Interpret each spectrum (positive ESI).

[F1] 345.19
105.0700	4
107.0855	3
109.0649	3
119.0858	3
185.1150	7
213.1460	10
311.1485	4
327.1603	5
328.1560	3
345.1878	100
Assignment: Low-mass fragments fit 119.0858 C9H11+, 107.0855 C8H11+, 105.0700 C8H9+. Formula: undetermined. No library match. RT = 5.9 min

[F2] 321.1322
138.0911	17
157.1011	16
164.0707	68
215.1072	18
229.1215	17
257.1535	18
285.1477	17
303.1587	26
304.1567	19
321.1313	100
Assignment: Low-mass fragments fit 157.1011 C12H13+. Formula: undetermined. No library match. RT = 6.0 min

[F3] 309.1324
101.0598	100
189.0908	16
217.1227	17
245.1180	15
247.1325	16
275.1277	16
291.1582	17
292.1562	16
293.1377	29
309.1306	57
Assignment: Formula: undetermined. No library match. RT = 6.0 min

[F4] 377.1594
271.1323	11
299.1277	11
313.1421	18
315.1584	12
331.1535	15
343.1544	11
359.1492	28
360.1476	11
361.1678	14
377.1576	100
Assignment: Formula: undetermined. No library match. RT = 6.0 min

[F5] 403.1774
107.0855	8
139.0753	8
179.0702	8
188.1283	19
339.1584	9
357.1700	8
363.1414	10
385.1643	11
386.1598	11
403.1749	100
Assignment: Low-mass fragments fit 107.0855 C8H11+. Formula: undetermined. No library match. RT = 6.0 min

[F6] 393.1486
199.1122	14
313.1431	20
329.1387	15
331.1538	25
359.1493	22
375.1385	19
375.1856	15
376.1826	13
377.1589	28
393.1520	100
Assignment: Reads as metal adduct ion. (p = 0.66). RT = 6.0 min

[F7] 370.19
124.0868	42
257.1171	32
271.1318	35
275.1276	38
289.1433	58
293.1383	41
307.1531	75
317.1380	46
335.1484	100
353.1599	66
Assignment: Reads as calcium adduct ion (CaC17H32NO5+). (p = 0.62). RT = 6.0 min

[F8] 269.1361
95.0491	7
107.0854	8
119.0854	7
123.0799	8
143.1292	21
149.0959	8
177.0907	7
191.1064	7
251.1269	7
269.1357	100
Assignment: Low-mass fragments fit 119.0854 C9H11+, 107.0854 C8H11+. Formula: undetermined. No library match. RT = 6.0 min

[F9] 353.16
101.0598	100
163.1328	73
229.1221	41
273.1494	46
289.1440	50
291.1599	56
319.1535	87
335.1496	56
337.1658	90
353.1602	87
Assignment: Low-mass fragments fit 163.1328 C8H19O3+. Formula: undetermined. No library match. RT = 6.0 min

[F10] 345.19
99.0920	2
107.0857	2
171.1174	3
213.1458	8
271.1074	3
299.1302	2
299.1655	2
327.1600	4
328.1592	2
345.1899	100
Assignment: Low-mass fragments fit 171.1174 C13H15+, 107.0857 C8H11+, 99.0920 C5H11N2+. Formula: undetermined. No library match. RT = 6.1 min

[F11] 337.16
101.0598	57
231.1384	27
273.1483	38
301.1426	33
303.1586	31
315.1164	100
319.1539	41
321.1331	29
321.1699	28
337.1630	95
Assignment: Reads as calcium adduct ion (CaC13H31NO4S+). (p = 0.65). RT = 6.1 min

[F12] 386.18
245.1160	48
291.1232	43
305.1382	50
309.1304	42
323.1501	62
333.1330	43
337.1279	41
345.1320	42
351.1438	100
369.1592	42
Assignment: Formula: undetermined. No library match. RT = 6.1 min

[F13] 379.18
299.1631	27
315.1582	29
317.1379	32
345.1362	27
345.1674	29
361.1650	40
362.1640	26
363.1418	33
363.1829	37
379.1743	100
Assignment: Reads as calcium adduct ion (CaC16H34NO4Cl+). (p = 0.66). RT = 6.1 min

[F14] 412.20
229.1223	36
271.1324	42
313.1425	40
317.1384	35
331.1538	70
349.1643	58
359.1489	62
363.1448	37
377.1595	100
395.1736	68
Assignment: Formula: undetermined. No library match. RT = 6.1 min

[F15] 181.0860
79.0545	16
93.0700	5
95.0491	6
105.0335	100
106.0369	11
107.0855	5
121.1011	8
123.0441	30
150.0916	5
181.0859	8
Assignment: Low-mass fragments fit 121.1011 C9H13+, 79.0545 C6H7+. Formula: undetermined. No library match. RT = 6.1 min

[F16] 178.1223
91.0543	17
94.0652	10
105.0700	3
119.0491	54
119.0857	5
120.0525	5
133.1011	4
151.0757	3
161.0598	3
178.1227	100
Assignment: Low-mass fragments fit 119.0857 C9H11+, 94.0652 C6H8N+, 91.0543 C7H7+. Formula: undetermined. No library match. RT = 6.1 min

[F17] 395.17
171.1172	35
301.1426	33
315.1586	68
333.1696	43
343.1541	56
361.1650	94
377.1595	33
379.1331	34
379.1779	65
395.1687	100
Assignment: Low-mass fragments fit 171.1172 C13H15+. Formula: undetermined. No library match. RT = 6.1 min

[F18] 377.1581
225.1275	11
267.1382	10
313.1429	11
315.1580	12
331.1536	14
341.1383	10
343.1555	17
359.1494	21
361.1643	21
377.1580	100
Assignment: Reads as metal adduct ion. (p = 0.53). RT = 6.1 min

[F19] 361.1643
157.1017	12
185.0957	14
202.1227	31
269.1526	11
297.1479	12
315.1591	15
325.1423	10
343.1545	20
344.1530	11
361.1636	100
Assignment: Low-mass fragments fit 157.1017 C12H13+. Formula: undetermined. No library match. RT = 6.2 min

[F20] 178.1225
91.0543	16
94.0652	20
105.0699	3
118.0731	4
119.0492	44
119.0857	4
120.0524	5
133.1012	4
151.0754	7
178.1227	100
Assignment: Low-mass fragments fit 133.1012 C10H13+, 94.0652 C6H8N+, 91.0543 C7H7+. Formula: undetermined. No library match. RT = 6.2 min

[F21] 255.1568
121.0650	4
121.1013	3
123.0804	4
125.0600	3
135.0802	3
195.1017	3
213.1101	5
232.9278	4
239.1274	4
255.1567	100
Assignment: Formula: undetermined. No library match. RT = 6.2 min

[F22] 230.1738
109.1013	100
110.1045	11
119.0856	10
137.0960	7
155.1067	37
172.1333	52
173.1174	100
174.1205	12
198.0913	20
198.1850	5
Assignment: Low-mass fragments fit 109.1013 C8H13+. Formula: undetermined. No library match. RT = 6.2 min

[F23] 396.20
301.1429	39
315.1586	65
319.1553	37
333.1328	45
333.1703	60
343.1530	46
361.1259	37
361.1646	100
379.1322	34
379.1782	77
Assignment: Formula: undetermined. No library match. RT = 6.2 min

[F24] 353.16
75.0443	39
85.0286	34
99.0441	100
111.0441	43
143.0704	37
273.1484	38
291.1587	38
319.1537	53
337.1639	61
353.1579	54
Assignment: Low-mass fragments fit 85.0286 C4H5O2+, 75.0443 C3H7O2+. Formula: undetermined. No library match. RT = 6.2 min

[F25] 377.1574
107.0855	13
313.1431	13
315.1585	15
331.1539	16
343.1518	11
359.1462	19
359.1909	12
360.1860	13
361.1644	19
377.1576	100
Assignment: Reads as metal adduct ion. (p = 0.53). RT = 6.3 min

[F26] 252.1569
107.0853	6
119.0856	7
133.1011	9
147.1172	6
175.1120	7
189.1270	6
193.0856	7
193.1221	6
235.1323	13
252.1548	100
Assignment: Formula: undetermined. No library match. RT = 6.3 min

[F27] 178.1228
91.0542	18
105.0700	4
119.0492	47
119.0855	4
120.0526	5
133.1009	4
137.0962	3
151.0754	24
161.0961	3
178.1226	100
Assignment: Low-mass fragments fit 133.1009 C10H13+, 119.0855 C9H11+, 91.0542 C7H7+. Formula: undetermined. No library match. RT = 6.3 min

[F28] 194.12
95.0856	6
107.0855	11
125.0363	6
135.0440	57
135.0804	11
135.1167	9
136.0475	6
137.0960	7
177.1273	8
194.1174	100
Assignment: Formula: undetermined. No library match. RT = 6.3 min

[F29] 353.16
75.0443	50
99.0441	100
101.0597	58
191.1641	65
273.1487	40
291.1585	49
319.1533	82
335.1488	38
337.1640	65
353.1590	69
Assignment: Low-mass fragments fit 75.0443 C3H7O2+. Formula: undetermined. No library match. RT = 6.3 min

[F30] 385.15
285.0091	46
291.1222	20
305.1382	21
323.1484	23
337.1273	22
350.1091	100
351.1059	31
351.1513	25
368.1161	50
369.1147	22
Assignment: Formula: undetermined. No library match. RT = 6.4 min

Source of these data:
Source given for the study: environmental samples
Mass spectrometer: Q Exactive
Preparation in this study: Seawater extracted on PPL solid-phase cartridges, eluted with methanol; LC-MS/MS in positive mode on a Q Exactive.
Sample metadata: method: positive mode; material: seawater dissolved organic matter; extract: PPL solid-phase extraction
Project: Marine DOM Hawaii K-Bay Survey
MassIVE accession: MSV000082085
